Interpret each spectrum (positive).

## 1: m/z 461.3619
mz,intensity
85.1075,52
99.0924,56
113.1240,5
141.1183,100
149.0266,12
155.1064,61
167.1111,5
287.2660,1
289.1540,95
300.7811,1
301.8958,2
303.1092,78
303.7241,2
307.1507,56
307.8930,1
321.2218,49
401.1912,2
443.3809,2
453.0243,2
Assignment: Ion formula C29H49O4+; adduct and structure open. This scan alone may not settle the call. Some main peaks are unassigned, so the spectrum may be mixed. Retention 959 s.

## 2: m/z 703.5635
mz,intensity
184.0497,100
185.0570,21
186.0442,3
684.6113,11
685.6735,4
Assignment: Formula candidates: C40H80O7P+, score 0.13. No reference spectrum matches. Retention 977 s.

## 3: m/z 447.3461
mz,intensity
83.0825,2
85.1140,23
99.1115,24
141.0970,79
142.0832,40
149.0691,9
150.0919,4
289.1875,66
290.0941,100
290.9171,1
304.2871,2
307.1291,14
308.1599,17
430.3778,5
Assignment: Ion formula probably C28H47O4+. This scan alone may not settle the call. Some main peaks are unassigned, so the spectrum may be mixed. Retention 956 s.

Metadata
Sample origin: Homo sapiens
Study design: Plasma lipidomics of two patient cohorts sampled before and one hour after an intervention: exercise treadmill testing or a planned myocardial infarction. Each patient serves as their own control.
Extract: modified Folch chloroform/methanol
Material: plasma
Method: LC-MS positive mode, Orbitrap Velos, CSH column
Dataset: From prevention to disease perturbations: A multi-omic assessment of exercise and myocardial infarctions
